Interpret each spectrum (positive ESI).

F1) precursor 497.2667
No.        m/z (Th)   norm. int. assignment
1          135.1248   21.1
2          175.1545   16.9
3          177.1729   17.8
4          179.0458   24.4       C8H7N2O3+
5          208.0642   17.1       C7H14NO4S+
6          215.1428   16.4       C15H19O+
7          229.1644   16.4
8          257.1978   16.9
9          277.1149   16.2
10         319.2306   20.9       C17H35O3S+
11         339.2711   38.3       C21H39OS+
12         370.9713   16.9
13         464.2821   100.0
14         497.2665   45.3       C25H41N2O6S+ precursor
Result: Best ion formula, uncertain: C25H41N2O6S+. This scan alone may not settle the call. Observed at 270 s.

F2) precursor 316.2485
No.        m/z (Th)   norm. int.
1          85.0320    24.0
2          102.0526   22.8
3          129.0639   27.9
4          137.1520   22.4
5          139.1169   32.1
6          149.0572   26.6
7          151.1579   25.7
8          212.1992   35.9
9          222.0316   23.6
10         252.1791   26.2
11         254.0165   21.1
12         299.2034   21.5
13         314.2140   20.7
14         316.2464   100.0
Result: Composition C17H34NO4+; not identified further. This scan alone may not settle the call. Some main peaks are unassigned, so the spectrum may be mixed. Observed at 271 s.

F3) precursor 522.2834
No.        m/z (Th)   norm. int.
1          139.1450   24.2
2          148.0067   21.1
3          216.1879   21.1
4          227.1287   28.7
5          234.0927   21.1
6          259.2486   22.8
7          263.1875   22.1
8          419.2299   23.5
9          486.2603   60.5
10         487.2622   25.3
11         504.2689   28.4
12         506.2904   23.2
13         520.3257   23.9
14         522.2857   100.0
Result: Neutral losses: H2O to 504.2689, 2 H2O to 486.2603. Candidate ion formulas, none certain: C24H45NO9P+ (score 0.69, explains 67%). Top candidate: [M+H]+ of C24H44NO9P. Under C24H45NO9P+: main product ions: 504.2689 C24H43NO8P+, 486.2603 C24H41NO7P+, 234.0927 C16H12NO+, 227.1287 C12H19O4+. Observed at 271 s.

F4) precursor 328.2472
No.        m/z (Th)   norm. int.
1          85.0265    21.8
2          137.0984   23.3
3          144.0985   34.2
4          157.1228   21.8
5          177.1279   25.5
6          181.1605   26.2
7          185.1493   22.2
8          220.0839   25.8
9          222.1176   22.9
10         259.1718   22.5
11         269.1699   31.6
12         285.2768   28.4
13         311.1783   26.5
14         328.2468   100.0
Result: Best ion formula, uncertain: C18H34NO4+. This scan alone may not settle the call. Some main peaks are unassigned, so the spectrum may be mixed. Observed at 271 s.

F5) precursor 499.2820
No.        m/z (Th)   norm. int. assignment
1          161.1299   32.4
2          189.1278   35.2       C13H17O+
3          197.1312   31.2       C15H17+
4          202.1768   28.9
5          229.2036   30.9
6          247.1692   28.5       C16H23O2+
7          271.1218   32.0
8          321.2352   36.7
9          344.2115   32.4
10         396.2519   28.1       C25H34NO3+
11         415.1547   38.3
12         464.2800   43.8
13         482.2962   30.9
14         499.2822   100.0      C25H43N2O6S+ precursor
Result: Best ion formula, uncertain: C25H43N2O6S+. This scan alone may not settle the call. Observed at 275 s.

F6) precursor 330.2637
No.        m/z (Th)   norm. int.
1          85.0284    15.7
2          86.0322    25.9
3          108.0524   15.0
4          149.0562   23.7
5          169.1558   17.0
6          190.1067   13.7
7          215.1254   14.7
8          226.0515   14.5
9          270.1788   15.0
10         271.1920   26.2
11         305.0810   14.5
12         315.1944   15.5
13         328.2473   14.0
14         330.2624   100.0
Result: Best ion formula, uncertain: C18H36NO4+. Some main peaks are unassigned, so the spectrum may be mixed. Observed at 281 s.

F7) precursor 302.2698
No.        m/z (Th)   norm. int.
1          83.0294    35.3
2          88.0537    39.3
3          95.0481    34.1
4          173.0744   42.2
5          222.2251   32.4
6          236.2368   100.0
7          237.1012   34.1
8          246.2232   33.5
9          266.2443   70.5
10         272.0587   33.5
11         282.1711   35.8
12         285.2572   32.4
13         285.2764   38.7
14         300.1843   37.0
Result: Best ion formula, uncertain: C17H36NO3+. Some main peaks are unassigned, so the spectrum may be mixed. Observed at 282 s.

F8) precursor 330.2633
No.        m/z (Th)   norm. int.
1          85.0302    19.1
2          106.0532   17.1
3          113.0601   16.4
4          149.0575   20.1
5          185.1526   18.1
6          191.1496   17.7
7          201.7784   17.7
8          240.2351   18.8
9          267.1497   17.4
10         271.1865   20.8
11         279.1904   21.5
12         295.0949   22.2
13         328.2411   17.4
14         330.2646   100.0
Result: Best ion formula, uncertain: C18H36NO4+. This scan alone may not settle the call. Some main peaks are unassigned, so the spectrum may be mixed. Observed at 282 s.

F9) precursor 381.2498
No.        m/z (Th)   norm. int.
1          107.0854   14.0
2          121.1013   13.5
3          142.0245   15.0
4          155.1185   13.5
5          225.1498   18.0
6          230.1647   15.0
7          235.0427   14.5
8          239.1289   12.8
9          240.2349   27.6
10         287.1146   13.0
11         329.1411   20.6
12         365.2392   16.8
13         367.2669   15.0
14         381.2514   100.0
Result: Low-mass fragments fit 121.1013 C9H13+, 107.0854 C8H11+. Observed at 284 s.

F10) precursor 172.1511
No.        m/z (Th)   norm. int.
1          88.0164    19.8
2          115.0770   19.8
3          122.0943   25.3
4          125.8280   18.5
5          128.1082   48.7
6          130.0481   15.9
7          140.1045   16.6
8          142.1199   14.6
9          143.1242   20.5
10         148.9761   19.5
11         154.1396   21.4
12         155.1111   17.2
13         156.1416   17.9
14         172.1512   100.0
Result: Neutral losses: H2O to 154.1396. Observed at 287 s.

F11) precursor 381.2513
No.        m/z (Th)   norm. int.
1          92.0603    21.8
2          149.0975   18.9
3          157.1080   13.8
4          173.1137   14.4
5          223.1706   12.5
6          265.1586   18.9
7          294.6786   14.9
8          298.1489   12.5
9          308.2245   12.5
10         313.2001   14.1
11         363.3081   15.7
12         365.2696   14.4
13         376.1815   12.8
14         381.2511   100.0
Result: Best ion formula, uncertain: C19H38KN2O3+. This ion alone may not settle the call. Observed at 287 s.

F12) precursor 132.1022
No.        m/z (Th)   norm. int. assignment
1          86.0962    52.1       C5H12N+
2          87.0995    10.8
3          95.9592    4.0
4          98.9993    6.3
5          113.9665   6.3
6          115.9894   3.2
7          129.1452   1.5
8          132.1023   100.0      C6H14NO2+ precursor
Result: Tentatively Leucine, CC(C)CC(N)C(=O)O or a related isomer (C6H13NO2, [M+H]+). This scan alone may not settle the call. Observed at 291 s.
Structure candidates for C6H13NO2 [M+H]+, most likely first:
  0.56 Leucine, CC(C)CC(N)C(=O)O
  0.08 Isoleucine, CCC(C)C(N)C(=O)O
  0.36 none of these

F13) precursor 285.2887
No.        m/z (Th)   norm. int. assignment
1          221.0464   12.5
2          226.1740   8.2
3          236.1411   14.9
4          239.1381   9.8
5          240.2319   100.0      C15H30NO+
6          241.2325   22.1
7          242.9465   9.2
8          244.9646   8.4
9          258.9319   12.9
10         262.8845   9.8
11         265.1487   10.8
12         269.1484   10.0
13         270.3106   7.0
14         285.2895   83.4       C17H37N2O+ precursor
Result: Ion C17H37N2O+, likely [M+H]+ of C17H36N2O; structure open. This scan alone may not settle the call. Observed at 291 s.
Structure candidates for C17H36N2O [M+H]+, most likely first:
  0.15 N-[3-(Dimethylamino)propyl]dodecanamide, CCCCCCCCCCCC(=O)NCCCN(C)C
  0.85 none of these

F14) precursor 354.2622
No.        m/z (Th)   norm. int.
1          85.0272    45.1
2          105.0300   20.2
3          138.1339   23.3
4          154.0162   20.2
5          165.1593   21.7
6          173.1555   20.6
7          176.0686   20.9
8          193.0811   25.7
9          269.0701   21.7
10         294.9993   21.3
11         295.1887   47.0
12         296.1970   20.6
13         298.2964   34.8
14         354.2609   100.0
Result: Best ion formula, uncertain: C20H36NO4+. This scan alone may not settle the call. Some main peaks are unassigned, so the spectrum may be mixed. Observed at 291 s.

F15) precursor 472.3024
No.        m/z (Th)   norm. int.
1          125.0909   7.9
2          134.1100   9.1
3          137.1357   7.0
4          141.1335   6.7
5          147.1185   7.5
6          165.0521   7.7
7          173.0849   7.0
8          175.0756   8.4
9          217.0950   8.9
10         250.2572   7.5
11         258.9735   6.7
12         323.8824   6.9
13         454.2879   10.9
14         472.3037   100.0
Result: Composition C26H43NNaO5+; not identified further. This ion alone may not settle the call. Observed at 292 s.

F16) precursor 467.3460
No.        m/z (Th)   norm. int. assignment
1          121.1166   19.9
2          158.0836   19.1
3          175.1519   25.4
4          185.1375   18.2
5          201.1646   40.6       C15H21+
6          269.1875   18.0       C14H25N2O3+
7          321.2510   28.7
8          322.2566   37.3       C16H36NO5+
9          339.2638   53.3       C19H35N2O3+
10         340.2661   49.7       C23H34NO+
11         414.2964   88.4       C26H40NO3+
12         415.3046   23.5
13         432.3098   100.0      C26H42NO4+
14         433.3121   39.8
Result: Likely Glycoursodeoxycholic acid, CC(CCC(=O)NCC(=O)O)C1CCC2C3C(O)CC4CC(O)CCC4(C)C3CCC12C or a close isomer (C26H43NO5, [M+NH4]+). Observed at 293 s.
Structure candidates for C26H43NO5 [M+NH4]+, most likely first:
  0.30 glycodeoxycholic acid, CC(CCC(=O)NCC(=O)O)C1CCC2C3CCC4CC(O)CCC4(C)C3CC(O)C12C
  0.12 Glycoursodeoxycholic acid, CC(CCC(=O)NCC(=O)O)C1CCC2C3C(O)CC4CC(O)CCC4(C)C3CCC12C
  0.09 Glycohyodeoxycholic acid, CC(CCC(=O)NCC(=O)O)C1CCC2C3CC(O)C4CC(O)CCC4(C)C3CCC12C
  0.49 none of these

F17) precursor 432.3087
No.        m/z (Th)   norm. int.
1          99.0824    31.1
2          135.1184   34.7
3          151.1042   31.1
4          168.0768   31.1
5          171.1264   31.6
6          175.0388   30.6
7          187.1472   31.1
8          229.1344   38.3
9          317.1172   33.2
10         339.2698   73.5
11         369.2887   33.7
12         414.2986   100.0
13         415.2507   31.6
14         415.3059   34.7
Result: Best ion formula, uncertain: C26H42NO4+. This scan alone may not settle the call. Some main peaks are unassigned, so the spectrum may be mixed. Observed at 293 s.

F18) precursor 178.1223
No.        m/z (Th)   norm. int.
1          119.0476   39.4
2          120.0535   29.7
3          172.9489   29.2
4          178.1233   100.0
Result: Best ion formula, uncertain: C11H16NO+. Observed at 293 s.

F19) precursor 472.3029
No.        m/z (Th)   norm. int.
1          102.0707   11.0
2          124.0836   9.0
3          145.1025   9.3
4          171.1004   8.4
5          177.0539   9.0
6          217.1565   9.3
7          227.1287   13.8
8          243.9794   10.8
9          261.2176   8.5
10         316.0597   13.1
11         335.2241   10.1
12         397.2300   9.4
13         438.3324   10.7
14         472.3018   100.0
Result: Composition C26H43NNaO5+; not identified further. This ion alone may not settle the call. Observed at 294 s.

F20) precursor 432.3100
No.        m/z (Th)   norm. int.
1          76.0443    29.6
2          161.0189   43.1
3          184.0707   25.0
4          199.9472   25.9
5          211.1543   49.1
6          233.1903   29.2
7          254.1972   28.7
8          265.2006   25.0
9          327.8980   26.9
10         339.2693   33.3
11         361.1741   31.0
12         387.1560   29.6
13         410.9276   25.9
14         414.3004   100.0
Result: Best ion formula, uncertain: C26H42NO4+. Possibly formed in the source. Some main peaks are unassigned, so the spectrum may be mixed. Observed at 294 s.

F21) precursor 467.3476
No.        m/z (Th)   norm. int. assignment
1          129.0504   22.5
2          135.1110   24.4
3          149.1411   22.9
4          158.0811   22.5       C7H12NO3+
5          177.1041   28.4
6          202.1683   26.2
7          215.1808   26.9       C16H23+
8          322.2690   26.9
9          339.2659   42.1
10         414.3003   100.0      C26H40NO3+
11         432.3129   81.2       C26H42NO4+
12         433.3100   26.9
13         450.3223   41.7       C26H44NO5+
14         451.3207   28.4
Result: Likely glycodeoxycholic acid, CC(CCC(=O)NCC(=O)O)C1CCC2C3CCC4CC(O)CCC4(C)C3CC(O)C12C or a close isomer (C26H43NO5, [M+NH4]+). Observed at 294 s.
Structure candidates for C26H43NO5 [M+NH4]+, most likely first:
  0.34 glycodeoxycholic acid, CC(CCC(=O)NCC(=O)O)C1CCC2C3CCC4CC(O)CCC4(C)C3CC(O)C12C
  0.07 Glycohyodeoxycholic acid, CC(CCC(=O)NCC(=O)O)C1CCC2C3CC(O)C4CC(O)CCC4(C)C3CCC12C
  0.59 none of these

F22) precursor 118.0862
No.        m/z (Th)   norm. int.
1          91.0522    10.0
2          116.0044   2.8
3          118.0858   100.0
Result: Composition C5H12NO2+; not identified further. This scan alone may not settle the call. Observed at 295 s.

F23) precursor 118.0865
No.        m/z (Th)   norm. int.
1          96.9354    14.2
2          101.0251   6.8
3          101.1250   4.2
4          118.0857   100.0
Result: Composition C5H12NO2+; not identified further. Observed at 297 s.

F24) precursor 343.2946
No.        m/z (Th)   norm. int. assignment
1          85.0294    14.0       C4H5O2+
2          109.1026   4.4
3          183.1811   6.7
4          199.1695   7.6        C12H23O2+
5          212.1474   4.6
6          240.2320   100.0      C15H30NO+
7          241.2349   12.3
8          254.2477   17.9       C16H32NO+
9          283.1866   9.2
10         286.1455   4.7
11         301.0669   5.1
12         304.0335   4.5
13         310.9949   4.4
14         343.2933   17.5       C19H39N2O3+ precursor
Result: Best ion formula, uncertain: C19H39N2O3+. Class: Carboxylic acids and derivatives. Observed at 298 s.

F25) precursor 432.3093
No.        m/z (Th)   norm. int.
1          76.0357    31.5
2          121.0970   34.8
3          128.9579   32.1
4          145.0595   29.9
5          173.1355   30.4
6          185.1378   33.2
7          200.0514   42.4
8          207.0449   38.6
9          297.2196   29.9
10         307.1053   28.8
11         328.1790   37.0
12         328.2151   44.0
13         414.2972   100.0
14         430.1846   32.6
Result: Best ion formula, uncertain: C26H42NO4+. This scan alone may not settle the call. Some main peaks are unassigned, so the spectrum may be mixed. Observed at 298 s.

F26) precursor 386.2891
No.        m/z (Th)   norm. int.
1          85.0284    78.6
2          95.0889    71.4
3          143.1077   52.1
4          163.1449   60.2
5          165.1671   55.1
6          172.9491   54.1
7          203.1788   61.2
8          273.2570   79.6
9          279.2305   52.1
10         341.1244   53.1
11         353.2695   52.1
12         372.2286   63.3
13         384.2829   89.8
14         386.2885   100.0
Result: Best ion formula, uncertain: C21H40NO5+. This scan alone may not settle the call. Observed at 299 s.

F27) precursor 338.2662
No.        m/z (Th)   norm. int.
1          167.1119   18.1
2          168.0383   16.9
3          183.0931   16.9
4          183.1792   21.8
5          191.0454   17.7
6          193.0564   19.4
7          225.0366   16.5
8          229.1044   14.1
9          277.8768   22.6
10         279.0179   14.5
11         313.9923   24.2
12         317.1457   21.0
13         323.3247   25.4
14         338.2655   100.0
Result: Best ion formula, uncertain: C18H37NNaO3+. This ion alone may not settle the call. Some main peaks are unassigned, so the spectrum may be mixed. Observed at 299 s.

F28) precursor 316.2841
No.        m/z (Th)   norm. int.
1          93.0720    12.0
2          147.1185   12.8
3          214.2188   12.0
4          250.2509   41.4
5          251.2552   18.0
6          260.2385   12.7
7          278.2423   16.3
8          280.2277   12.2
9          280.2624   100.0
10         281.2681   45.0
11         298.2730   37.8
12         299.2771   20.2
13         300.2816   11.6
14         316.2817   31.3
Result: Best ion formula, uncertain: C18H38NO3+. Observed at 301 s.

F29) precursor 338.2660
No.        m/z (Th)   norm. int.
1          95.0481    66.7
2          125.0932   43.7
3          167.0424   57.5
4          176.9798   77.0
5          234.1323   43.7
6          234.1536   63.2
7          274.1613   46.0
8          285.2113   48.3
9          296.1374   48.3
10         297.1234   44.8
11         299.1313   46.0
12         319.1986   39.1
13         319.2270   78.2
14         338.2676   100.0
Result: Best ion formula, uncertain: C18H37NNaO3+. This ion alone may not settle the call. Observed at 301 s.

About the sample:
Source: Homo sapiens
Instrument: maXis
Method: C18 positive ESI, maXis Q-TOF
Material: skin swab, Armpit
Time: week 4
Treatment: common beauty products applied
Clinical group: healthy
Project: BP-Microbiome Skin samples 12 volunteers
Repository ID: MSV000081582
